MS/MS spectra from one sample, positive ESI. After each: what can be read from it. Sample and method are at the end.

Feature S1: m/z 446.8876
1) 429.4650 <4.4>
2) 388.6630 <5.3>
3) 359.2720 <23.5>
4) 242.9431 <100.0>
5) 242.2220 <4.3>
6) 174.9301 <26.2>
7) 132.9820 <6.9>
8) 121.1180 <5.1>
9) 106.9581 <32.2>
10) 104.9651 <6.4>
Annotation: Likely inorganic or metal-containing ion. (p = 0.65). Observed at 464 s.

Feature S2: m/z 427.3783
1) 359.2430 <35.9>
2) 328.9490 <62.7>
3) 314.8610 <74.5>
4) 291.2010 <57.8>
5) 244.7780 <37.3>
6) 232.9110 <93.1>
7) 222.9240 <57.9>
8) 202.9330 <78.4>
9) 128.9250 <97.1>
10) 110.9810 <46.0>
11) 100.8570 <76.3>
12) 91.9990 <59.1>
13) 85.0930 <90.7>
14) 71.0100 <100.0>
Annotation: Composition C26H51O4+; not identified further. This scan alone may not settle the call. Observed at 465 s.

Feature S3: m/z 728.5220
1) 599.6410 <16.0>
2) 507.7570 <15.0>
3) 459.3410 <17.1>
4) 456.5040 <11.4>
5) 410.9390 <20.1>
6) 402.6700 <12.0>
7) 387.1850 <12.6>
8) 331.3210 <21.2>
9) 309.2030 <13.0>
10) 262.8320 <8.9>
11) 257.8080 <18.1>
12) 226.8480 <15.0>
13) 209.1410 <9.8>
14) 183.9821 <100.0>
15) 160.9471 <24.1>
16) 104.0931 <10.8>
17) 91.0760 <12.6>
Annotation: Best ion formula, uncertain: C40H75NO8P+. This scan alone may not settle the call. Some main peaks are unassigned, so the spectrum may be mixed. Observed at 466 s.

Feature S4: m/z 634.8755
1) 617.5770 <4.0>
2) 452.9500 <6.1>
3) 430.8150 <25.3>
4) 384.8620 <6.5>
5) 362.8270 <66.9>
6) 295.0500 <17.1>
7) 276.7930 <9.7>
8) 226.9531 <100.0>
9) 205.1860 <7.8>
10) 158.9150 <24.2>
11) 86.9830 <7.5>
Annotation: Likely inorganic or metal-containing ion. (p = 0.65). Observed at 468 s.

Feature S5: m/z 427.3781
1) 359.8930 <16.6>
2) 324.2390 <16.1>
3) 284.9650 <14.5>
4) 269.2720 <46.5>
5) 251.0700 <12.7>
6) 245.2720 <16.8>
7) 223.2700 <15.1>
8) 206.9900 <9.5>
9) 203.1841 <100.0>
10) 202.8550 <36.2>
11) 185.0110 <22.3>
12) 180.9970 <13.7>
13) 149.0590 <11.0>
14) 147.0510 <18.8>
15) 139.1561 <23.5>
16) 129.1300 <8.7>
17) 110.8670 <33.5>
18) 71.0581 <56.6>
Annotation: Composition C26H51O4+; not identified further. This scan alone may not settle the call. Some main peaks are unassigned, so the spectrum may be mixed. Observed at 472 s.

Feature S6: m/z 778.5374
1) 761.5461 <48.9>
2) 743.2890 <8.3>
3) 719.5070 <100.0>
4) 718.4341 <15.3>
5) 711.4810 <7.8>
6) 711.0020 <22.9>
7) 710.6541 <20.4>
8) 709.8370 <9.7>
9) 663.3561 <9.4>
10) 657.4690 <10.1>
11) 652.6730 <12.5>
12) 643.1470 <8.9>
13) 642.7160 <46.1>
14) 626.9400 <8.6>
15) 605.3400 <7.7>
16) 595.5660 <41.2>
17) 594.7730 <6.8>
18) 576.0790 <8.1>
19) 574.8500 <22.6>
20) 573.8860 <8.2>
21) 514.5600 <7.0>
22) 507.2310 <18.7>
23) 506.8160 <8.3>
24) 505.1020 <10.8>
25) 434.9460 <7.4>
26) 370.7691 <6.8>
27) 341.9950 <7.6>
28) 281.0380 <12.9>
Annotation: Best ion formula, uncertain: C44H77NO8P+. This scan alone may not settle the call. Some main peaks are unassigned, so the spectrum may be mixed. Observed at 473 s.

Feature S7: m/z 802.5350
1) 744.2690 <3.7>
2) 743.8350 <9.1>
3) 743.4630 <63.7> <C41H69NaO8P+>
4) 715.3961 <12.5>
5) 639.0420 <2.9>
6) 619.5640 <100.0>
7) 598.2420 <2.5>
8) 597.5541 <38.8>
9) 540.8780 <2.4>
10) 523.1710 <2.0>
11) 514.7310 <3.6>
12) 506.6070 <4.3>
13) 494.8060 <2.1>
14) 463.3560 <3.6>
15) 462.8180 <2.8>
16) 459.2550 <4.7>
17) 441.2770 <4.3> <C31H37O2+>
18) 379.2130 <9.1>
19) 357.1740 <2.8>
20) 340.2160 <2.0>
21) 263.1001 <2.6>
22) 258.7990 <2.7>
23) 174.0840 <1.7>
24) 146.8760 <19.0>
25) 93.0400 <3.0>
Annotation: Ion C44H78NNaO8P+, likely [M+Na]+ of C44H78NO8P; structure open. This scan alone may not settle the call. (p = 0.87). Observed at 477 s.

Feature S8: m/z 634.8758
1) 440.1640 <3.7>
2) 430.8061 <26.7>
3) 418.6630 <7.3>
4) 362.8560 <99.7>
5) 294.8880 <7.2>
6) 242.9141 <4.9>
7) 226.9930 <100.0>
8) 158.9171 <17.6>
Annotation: Likely inorganic or metal-containing ion. (p = 0.65). Observed at 478 s.

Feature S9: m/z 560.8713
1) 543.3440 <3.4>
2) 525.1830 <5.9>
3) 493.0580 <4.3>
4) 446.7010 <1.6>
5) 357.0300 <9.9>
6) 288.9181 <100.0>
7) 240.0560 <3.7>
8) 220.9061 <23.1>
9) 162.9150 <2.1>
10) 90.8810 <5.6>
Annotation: Likely inorganic or metal-containing ion. (p = 0.65). Observed at 478 s.

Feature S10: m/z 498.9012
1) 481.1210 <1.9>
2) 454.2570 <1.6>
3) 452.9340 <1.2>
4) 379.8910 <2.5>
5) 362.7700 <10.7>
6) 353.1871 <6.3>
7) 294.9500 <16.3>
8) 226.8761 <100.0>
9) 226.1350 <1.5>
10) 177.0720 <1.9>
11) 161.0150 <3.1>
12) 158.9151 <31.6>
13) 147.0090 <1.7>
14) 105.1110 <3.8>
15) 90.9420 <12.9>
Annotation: Likely inorganic or metal-containing ion. (p = 0.65). Observed at 480 s.

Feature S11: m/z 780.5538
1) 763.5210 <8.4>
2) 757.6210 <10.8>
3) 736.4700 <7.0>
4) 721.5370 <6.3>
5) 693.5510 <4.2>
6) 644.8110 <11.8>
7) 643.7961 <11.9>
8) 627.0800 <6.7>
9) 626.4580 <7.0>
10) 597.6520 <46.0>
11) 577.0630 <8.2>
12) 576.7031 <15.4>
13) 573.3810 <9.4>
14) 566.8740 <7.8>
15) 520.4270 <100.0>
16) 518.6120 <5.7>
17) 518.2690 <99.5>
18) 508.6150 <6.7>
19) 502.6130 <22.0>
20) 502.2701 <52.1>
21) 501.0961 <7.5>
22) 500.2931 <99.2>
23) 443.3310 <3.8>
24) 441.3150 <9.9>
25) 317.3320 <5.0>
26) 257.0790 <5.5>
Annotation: Best ion formula, uncertain: C44H79NO8P+. This scan alone may not settle the call. Observed at 481 s.

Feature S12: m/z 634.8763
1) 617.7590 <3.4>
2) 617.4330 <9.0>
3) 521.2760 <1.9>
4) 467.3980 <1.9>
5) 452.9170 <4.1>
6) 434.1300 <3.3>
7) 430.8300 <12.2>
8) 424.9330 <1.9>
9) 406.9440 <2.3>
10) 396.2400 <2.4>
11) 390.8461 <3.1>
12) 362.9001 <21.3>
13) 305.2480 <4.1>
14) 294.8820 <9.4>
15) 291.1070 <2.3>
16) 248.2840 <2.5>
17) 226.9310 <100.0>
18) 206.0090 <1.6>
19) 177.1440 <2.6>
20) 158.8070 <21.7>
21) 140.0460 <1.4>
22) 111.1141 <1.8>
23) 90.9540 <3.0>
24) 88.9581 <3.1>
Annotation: Likely inorganic or metal-containing ion. (p = 0.65). Observed at 482 s.

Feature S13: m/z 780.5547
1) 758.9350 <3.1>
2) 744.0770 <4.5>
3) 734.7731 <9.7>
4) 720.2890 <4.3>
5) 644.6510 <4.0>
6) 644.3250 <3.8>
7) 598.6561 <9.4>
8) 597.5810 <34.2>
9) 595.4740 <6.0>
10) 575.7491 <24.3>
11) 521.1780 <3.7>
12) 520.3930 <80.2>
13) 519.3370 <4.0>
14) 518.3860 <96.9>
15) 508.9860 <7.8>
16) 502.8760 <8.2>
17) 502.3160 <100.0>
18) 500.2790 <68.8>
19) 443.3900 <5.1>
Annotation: Best ion formula, uncertain: C44H79NO8P+. This scan alone may not settle the call. Observed at 485 s.

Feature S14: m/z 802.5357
1) 744.5560 <1.9>
2) 744.1080 <3.8>
3) 743.5330 <64.3> <C43H77NaO6P+>
4) 715.4610 <1.3>
5) 620.9060 <1.5>
6) 620.4370 <10.3>
7) 619.4980 <100.0>
8) 597.5970 <17.0> <C42H77O+>
9) 502.2401 <1.1>
10) 465.3020 <1.4>
11) 463.2971 <2.6>
12) 146.9460 <25.5> <CHNaO5P+>
Annotation: Ion C44H78NNaO8P+, likely [M+Na]+ of C44H78NO8P; structure open. Class: Glycerophospholipids. This scan alone may not settle the call. (p = 0.91). Observed at 485 s.

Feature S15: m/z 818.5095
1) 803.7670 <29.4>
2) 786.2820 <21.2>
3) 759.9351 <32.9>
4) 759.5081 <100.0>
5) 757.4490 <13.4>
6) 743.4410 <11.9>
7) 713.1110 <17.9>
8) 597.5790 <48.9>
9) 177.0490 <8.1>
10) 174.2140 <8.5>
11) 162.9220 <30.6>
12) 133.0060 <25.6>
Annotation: Best ion formula, uncertain: C44H78KNO8P+. Another ion of the same compound would help confirm this. Observed at 487 s.

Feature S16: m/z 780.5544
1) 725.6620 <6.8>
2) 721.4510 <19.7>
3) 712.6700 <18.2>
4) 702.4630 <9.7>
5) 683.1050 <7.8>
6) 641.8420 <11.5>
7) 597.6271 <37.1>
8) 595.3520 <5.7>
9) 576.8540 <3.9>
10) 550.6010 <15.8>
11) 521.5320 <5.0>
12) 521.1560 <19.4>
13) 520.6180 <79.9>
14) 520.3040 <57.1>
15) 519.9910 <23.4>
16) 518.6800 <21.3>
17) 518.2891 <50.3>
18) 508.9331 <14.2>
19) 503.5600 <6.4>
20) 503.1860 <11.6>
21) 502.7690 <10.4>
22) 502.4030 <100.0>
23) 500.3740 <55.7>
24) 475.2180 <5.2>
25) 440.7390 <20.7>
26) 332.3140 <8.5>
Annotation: Best ion formula, uncertain: C44H79NO8P+. This scan alone may not settle the call. Some main peaks are unassigned, so the spectrum may be mixed. Observed at 488 s.

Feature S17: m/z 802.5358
1) 744.7920 <1.7>
2) 744.4620 <5.9>
3) 743.5270 <91.0>
4) 621.4160 <1.6>
5) 620.5471 <4.5>
6) 620.1260 <7.8>
7) 619.5070 <100.0> <C42H67O3+>
8) 597.9730 <1.4>
9) 597.5010 <22.3>
10) 465.2550 <2.0>
11) 464.0331 <1.5>
12) 151.0961 <1.2>
13) 148.9380 <1.3>
14) 146.9850 <34.9>
15) 123.1600 <1.0>
16) 109.1300 <1.6>
Annotation: Best ion formula, uncertain: C44H78NNaO8P+. This scan alone may not settle the call. (p = 0.90). Observed at 489 s.

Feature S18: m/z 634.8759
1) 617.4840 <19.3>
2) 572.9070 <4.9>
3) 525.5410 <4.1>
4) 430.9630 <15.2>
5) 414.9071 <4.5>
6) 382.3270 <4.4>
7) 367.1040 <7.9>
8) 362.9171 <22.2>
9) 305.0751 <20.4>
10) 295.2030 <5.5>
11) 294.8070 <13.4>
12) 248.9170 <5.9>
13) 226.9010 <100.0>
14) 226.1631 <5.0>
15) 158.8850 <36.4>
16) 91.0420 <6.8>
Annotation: Likely inorganic or metal-containing ion. (p = 0.65). Observed at 490 s.

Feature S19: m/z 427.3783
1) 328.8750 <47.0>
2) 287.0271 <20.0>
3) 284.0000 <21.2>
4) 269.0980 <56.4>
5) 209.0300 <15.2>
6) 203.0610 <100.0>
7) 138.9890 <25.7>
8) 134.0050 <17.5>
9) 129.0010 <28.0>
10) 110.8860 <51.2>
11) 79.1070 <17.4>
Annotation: Best ion formula, uncertain: C26H51O4+. This scan alone may not settle the call. Observed at 490 s.

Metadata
Species: Komagataella phaffii
Acquired on: Orbitrap ID-X
Method: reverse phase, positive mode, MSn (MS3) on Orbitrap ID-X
Material: yeast cells
Title: Komagataella phaffii lipids RP IDX
